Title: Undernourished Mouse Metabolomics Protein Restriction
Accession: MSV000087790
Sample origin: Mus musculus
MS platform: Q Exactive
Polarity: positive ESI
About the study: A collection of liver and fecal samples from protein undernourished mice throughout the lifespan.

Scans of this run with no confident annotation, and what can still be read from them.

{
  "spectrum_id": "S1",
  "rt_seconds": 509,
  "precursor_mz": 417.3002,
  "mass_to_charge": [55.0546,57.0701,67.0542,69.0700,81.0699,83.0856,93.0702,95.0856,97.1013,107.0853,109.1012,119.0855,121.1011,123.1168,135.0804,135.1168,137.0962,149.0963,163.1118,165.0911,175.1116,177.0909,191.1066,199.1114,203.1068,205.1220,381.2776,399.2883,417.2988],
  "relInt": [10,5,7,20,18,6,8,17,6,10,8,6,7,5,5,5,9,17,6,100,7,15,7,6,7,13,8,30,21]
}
Ion C26H41O4+, likely [M+H]+ of C26H40O4; structure open.
Peak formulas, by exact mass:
417.2988 C26H41O4+ (precursor)
399.2883 C26H39O3+ (loss of H2O)
381.2776 C26H37O2+ (loss of 2 H2O)
205.1220 C13H17O2+
203.1068 C13H15O2+
199.1114 C14H15O+
191.1066 C12H15O2+
177.0909 C11H13O2+
175.1116 C12H15O+
165.0911 C10H13O2+
163.1118 C11H15O+
149.0963 C10H13O+
137.0962 C9H13O+
135.1168 C10H15+
135.0804 C9H11O+
123.1168 C9H15+
121.1011 C9H13+
119.0855 C9H11+
109.1012 C8H13+
107.0853 C8H11+
97.1013 C7H13+
95.0856 C7H11+
93.0702 C7H9+
83.0856 C6H11+
81.0699 C6H9+
69.0700 C5H9+
67.0542 C5H7+
57.0701 C4H9+
55.0546 C4H7+
Candidates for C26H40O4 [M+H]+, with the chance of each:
CC(=CCCCCC(C)C(=O)O)CCCC1(C)CCc2c(C)c(O)c(C)c(C)c2O1 0.08
CC(=CCCC(C)CCCC1(C)CCc2c(C)c(O)c(C)c(C)c2O1)CCC(=O)O (in silico) 0.05
not listed 0.87

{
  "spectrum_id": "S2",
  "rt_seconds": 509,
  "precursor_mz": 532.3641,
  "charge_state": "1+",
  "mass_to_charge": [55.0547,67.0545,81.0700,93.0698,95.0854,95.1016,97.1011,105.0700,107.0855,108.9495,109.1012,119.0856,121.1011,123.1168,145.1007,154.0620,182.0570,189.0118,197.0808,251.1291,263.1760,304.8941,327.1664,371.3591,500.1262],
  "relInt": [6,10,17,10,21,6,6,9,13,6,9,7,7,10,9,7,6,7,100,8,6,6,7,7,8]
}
Ion C31H50NO6+, likely [M+NH4]+ of C31H46O6; structure open. Class: Prenol lipids.
Peak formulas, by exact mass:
251.1291 C14H19O4+
197.0808 C10H13O4+
145.1007 C11H13+
123.1168 C9H15+
121.1011 C9H13+
119.0856 C9H11+
109.1012 C8H13+
107.0855 C8H11+
105.0700 C8H9+
97.1011 C7H13+
95.0854 C7H11+
93.0698 C7H9+
81.0700 C6H9+
67.0545 C5H7+
55.0547 C4H7+

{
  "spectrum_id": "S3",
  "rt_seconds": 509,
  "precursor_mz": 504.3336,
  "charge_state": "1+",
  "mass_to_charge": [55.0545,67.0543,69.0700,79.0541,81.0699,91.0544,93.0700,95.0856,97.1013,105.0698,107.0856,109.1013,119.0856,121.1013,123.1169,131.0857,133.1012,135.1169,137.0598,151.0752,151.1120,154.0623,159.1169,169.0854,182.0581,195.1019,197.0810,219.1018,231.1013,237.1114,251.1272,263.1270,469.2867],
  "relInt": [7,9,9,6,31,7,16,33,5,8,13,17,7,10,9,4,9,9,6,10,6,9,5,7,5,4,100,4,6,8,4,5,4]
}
Ion C29H46NO6+, likely [M+NH4]+ of C29H42O6; structure open.
Peak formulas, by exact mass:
263.1270 C15H19O4+
251.1272 C14H19O4+
237.1114 C13H17O4+
231.1013 C14H15O3+
219.1018 C13H15O3+
197.0810 C10H13O4+
195.1019 C11H15O3+
169.0854 C9H13O3+
159.1169 C12H15+
151.1120 C10H15O+
151.0752 C9H11O2+
137.0598 C8H9O2+
135.1169 C10H15+
133.1012 C10H13+
131.0857 C10H11+
123.1169 C9H15+
121.1013 C9H13+
119.0856 C9H11+
109.1013 C8H13+
107.0856 C8H11+
105.0698 C8H9+
97.1013 C7H13+
95.0856 C7H11+
93.0700 C7H9+
91.0544 C7H7+
81.0699 C6H9+
79.0541 C6H7+
69.0700 C5H9+
67.0543 C5H7+
55.0545 C4H7+

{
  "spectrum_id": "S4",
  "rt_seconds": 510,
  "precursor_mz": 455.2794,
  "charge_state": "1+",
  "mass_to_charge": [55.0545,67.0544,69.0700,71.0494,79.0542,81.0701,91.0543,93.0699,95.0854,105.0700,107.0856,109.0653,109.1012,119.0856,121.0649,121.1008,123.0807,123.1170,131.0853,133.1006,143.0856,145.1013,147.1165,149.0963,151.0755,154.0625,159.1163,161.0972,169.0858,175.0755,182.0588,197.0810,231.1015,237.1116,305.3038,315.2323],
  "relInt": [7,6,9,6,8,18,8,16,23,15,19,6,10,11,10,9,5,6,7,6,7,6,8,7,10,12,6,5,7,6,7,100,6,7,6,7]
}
Small ions: 81.0701 C6H9+, 69.0700 C5H9+, 67.0544 C5H7+, 55.0545 C4H7+. Ranked ion formulas (unconfirmed): C28H39O5+ (score 0.36, explains 100%); C21H44O8P+ (score 0.19, explains 100%). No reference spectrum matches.

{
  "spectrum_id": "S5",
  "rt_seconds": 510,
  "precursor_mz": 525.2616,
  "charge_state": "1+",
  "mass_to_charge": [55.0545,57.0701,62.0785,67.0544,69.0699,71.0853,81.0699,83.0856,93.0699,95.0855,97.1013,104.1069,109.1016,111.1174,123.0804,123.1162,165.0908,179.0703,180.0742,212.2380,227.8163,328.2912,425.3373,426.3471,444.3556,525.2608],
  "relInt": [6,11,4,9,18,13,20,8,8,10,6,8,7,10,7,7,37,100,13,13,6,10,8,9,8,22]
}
Ion C29H42KO6+, likely [M+K]+ of C29H42O6; structure open. This ion alone may not settle the call.
Peak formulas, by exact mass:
525.2608 C29H42KO6+ (precursor)
179.0703 C10H11O3+
165.0908 C10H13O2+
123.1162 C9H15+
123.0804 C8H11O+
111.1174 C8H15+
109.1016 C8H13+
97.1013 C7H13+
95.0855 C7H11+
93.0699 C7H9+
83.0856 C6H11+
81.0699 C6H9+
71.0853 C5H11+
69.0699 C5H9+
67.0544 C5H7+
57.0701 C4H9+
55.0545 C4H7+

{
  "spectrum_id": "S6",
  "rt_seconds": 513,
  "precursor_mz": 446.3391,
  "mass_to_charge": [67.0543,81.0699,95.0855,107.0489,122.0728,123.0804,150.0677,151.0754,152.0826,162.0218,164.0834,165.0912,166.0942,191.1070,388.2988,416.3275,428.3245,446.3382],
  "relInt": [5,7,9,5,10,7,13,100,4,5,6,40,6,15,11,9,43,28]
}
Ranked ion formulas (unconfirmed): C26H44N3O3+ (score 0.77, explains 96%). The first would be C26H43N3O3 as [M+H]+. Assuming C26H44N3O3+: main product ions: 428.3245 C26H42N3O2+, 416.3275 C25H42N3O2+, 388.2988 C23H38N3O2+, 191.1070 C12H15O2+, 165.0912 C10H13O2+, 152.0826 C7H10N3O+, 151.0754 C9H11O2+, 123.0804 C8H11O+, 107.0489 C7H7O+, 95.0855 C7H11+, 81.0699 C6H9+, 67.0543 C5H7+. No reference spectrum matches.

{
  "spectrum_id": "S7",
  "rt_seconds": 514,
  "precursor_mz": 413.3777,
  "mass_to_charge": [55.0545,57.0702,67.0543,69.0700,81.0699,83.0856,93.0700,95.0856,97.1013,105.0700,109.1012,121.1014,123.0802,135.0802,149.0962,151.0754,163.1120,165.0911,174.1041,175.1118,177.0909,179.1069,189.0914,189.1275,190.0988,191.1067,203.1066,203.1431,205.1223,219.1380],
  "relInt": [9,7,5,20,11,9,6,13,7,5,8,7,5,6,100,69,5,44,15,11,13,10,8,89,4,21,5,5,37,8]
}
[M+H-H2O]+ of C29H50O2; a weak lead is alpha-Tocopherol, Cc1c(C)c2c(c(C)c1O)CCC(C)(CCCC(C)CCCC(C)CCCC(C)C)O2 or something close to it.
Peak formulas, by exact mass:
203.1431 C14H19O+
189.1275 C13H17O+
175.1118 C12H15O+
163.1120 C11H15O+
149.0962 C10H13O+
135.0802 C9H11O+
123.0802 C8H11O+
121.1014 C9H13+
109.1012 C8H13+
105.0700 C8H9+
97.1013 C7H13+
95.0856 C7H11+
93.0700 C7H9+
83.0856 C6H11+
81.0699 C6H9+
69.0700 C5H9+
67.0543 C5H7+
57.0702 C4H9+
55.0545 C4H7+
Candidates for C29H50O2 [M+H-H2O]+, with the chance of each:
alpha-Tocopherol, Cc1c(C)c2c(c(C)c1O)CCC(C)(CCCC(C)CCCC(C)CCCC(C)C)O2 0.53
not listed 0.47

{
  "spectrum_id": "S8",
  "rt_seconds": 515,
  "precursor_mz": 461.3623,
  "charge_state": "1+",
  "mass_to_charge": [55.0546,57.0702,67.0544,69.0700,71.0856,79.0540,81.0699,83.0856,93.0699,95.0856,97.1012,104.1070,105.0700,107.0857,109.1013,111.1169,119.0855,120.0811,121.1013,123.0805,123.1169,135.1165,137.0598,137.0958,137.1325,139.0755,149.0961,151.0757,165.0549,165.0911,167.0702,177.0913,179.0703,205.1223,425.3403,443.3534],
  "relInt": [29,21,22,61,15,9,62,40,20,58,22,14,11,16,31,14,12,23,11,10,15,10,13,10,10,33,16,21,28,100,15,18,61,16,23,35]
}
Neutral losses: H2O to 443.3534, 2 H2O to 425.3403. Small ions: 120.0811 C8H10N+, 111.1169 C8H15+, 107.0857 C8H11+, 104.1070 C5H14NO+, 97.1012 C7H13+, 83.0856 C6H11+, 71.0856 C5H11+, 69.0700 C5H9+, 67.0544 C5H7+, 57.0702 C4H9+, 55.0546 C4H7+. Formula: undetermined. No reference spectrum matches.

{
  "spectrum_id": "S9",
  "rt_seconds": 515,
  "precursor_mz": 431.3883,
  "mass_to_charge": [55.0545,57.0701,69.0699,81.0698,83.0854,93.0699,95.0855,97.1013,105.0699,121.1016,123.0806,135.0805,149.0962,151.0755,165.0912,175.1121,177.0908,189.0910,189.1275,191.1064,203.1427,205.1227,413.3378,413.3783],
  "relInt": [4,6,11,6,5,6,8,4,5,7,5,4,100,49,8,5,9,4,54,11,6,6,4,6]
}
Ion C29H51O2+, likely [M+H]+ of C29H50O2; structure open.
Peak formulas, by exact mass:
413.3783 C29H49O+ (loss of H2O)
205.1227 C13H17O2+
203.1427 C14H19O+
191.1064 C12H15O2+
189.1275 C13H17O+
177.0908 C11H13O2+
175.1121 C12H15O+
165.0912 C10H13O2+
151.0755 C9H11O2+
149.0962 C10H13O+
135.0805 C9H11O+
123.0806 C8H11O+
121.1016 C9H13+
105.0699 C8H9+
97.1013 C7H13+
95.0855 C7H11+
93.0699 C7H9+
83.0854 C6H11+
81.0698 C6H9+
69.0699 C5H9+
57.0701 C4H9+
55.0545 C4H7+
Candidates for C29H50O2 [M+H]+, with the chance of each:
alpha-Tocopherol, Cc1c(C)c2c(c(C)c1O)CCC(C)(CCCC(C)CCCC(C)CCCC(C)C)O2 0.11
Cc1c(C)c2c(c(C)c1O)CC(C)(CCCC(C)CCCC(C)CCCC(C)C)OC2 0.05
COc1cc2c(c(C)c1C)OC(C)(CCCC(C)CCCC(C)CCCC(C)C)CC2 0.04
not listed 0.80

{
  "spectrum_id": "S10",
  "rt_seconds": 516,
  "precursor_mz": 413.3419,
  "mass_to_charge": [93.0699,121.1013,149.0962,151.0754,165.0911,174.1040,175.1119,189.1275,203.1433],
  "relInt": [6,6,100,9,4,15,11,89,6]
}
Best ion formula, uncertain: C28H45O2+. A better scan would help confirm this.
Peak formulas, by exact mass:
203.1433 C14H19O+
189.1275 C13H17O+
175.1119 C12H15O+
165.0911 C10H13O2+
151.0754 C9H11O2+
149.0962 C10H13O+
121.1013 C9H13+
93.0699 C7H9+
Candidates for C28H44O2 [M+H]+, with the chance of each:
CC(C)=CCCC(C)CCCC(C)=CCCC1(C)CCc2cc(O)c(C)c(C)c2O1 0.17
CC(=CCCC1(C)CCc2c(C)c(O)cc(C)c2O1)CCC=C(C)CCCC(C)C 0.13
C=CC(C(C)CCC=C(C)CCCC(C)C)C1(C)CCc2c(C)c(O)cc(C)c2O1 0.03
not listed 0.67

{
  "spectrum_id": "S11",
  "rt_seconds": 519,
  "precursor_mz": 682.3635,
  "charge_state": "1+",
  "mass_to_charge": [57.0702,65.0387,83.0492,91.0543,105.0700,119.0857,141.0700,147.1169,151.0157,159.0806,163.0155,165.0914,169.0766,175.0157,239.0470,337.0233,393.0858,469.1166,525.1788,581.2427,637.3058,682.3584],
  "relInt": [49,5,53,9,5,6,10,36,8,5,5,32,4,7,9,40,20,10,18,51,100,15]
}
Neutral losses: C2H7N to 637.3058. Small ions: 57.0702 C4H9+. Formula: undetermined. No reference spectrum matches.

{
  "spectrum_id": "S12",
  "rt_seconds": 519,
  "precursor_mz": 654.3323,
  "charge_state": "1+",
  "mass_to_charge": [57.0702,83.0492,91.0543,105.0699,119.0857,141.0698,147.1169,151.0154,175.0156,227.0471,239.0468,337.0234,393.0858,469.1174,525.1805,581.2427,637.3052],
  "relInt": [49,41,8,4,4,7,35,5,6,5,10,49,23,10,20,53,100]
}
Tentatively CC(C)(C)c1ccc(OP2(=O)OCC3(CO2)COP(=O)(Oc2ccc(C(C)(C)C)cc2C(C)(C)C)OC3)c(C(C)(C)C)c1 (C33H50O8P2, [M+NH4]+).
Peak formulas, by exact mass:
637.3052 C33H51O8P2+ (loss of NH3)
581.2427 C29H43O8P2+ (loss of C4H11N)
525.1805 C25H35O8P2+
469.1174 C21H27O8P2+
393.0858 C15H23O8P2+
227.0471 C10H12O4P+
175.0156 C6H8O4P+
151.0154 C4H8O4P+
147.1169 C11H15+
141.0698 C11H9+
119.0857 C9H11+
105.0699 C8H9+
91.0543 C7H7+
83.0492 C5H7O+
57.0702 C4H9+
Candidates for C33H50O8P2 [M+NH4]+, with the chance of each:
CC(C)(C)c1ccc(OP2(=O)OCC3(CO2)COP(=O)(Oc2ccc(C(C)(C)C)cc2C(C)(C)C)OC3)c(C(C)(C)C)c1 0.51
not listed 0.49

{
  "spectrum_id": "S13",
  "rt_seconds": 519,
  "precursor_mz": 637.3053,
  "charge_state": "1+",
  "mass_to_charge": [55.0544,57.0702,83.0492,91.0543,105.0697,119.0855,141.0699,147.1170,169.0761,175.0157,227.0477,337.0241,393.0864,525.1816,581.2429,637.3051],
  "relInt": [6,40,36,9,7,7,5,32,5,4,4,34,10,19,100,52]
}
Best ion formula, uncertain: C33H51O8P2+.
Peak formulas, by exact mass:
637.3051 C33H51O8P2+ (precursor)
581.2429 C29H43O8P2+ (loss of C4H8)
525.1816 C25H35O8P2+
393.0864 C15H23O8P2+
175.0157 C6H8O4P+
147.1170 C11H15+
141.0699 C11H9+
119.0855 C9H11+
105.0697 C8H9+
91.0543 C7H7+
83.0492 C5H7O+
57.0702 C4H9+
55.0544 C4H7+

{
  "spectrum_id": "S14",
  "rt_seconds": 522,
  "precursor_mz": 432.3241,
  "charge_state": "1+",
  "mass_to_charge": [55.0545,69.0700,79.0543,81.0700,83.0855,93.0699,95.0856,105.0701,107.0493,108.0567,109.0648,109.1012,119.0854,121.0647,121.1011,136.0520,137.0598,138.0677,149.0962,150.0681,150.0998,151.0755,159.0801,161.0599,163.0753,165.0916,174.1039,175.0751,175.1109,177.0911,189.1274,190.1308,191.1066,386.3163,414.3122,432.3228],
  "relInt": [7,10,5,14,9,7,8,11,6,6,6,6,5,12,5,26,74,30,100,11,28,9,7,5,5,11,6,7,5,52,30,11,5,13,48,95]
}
Neutral losses: H2O to 414.3122, CH2O2 to 386.3163. Ranked ion formulas (unconfirmed): C25H42N3O3+ (score 0.82, explains 100%). The first would be C25H41N3O3 as [M+H]+. Assuming C25H42N3O3+: fragments: 414.3122 C25H40N3O2+, 386.3163 C24H40N3O+, 191.1066 C12H15O2+, 189.1274 C13H17O+, 177.0911 C11H13O2+, 175.0751 C11H11O2+, 174.1039 C10H12N3+, 165.0916 C10H13O2+, 163.0753 C10H11O2+, 161.0599 C10H9O2+, 159.0801 C11H11O+, 151.0755 C9H11O2+, 149.0962 C10H13O+, 137.0598 C8H9O2+, 121.1011 C9H13+, 121.0647 C8H9O+, 119.0854 C9H11+, 109.1012 C8H13+, 109.0648 C7H9O+, 108.0567 C5H6N3+, 107.0493 C7H7O+, 105.0701 C8H9+, 95.0856 C7H11+, 93.0699 C7H9+, 83.0855 C6H11+, 81.0700 C6H9+, 79.0543 C6H7+, 69.0700 C5H9+, 55.0545 C4H7+. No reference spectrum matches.

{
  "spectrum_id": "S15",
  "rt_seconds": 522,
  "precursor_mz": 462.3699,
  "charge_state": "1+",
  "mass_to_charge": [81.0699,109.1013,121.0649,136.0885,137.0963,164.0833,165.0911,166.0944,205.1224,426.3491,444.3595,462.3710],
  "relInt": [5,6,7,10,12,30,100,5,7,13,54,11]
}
Neutral losses: H2O to 444.3595, 2 H2O to 426.3491. Ranked ion formulas (unconfirmed): C27H48N3O3+ (score 0.86, explains 96%); C25H53NO4P+ (score 0.12, explains 96%). The first would be C27H47N3O3 as [M+H]+. Assuming C27H48N3O3+: fragments: 444.3595 C27H46N3O2+, 426.3491 C27H44N3O+, 205.1224 C13H17O2+, 165.0911 C10H13O2+, 137.0963 C9H13O+, 121.0649 C8H9O+, 109.1013 C8H13+, 81.0699 C6H9+. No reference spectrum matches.
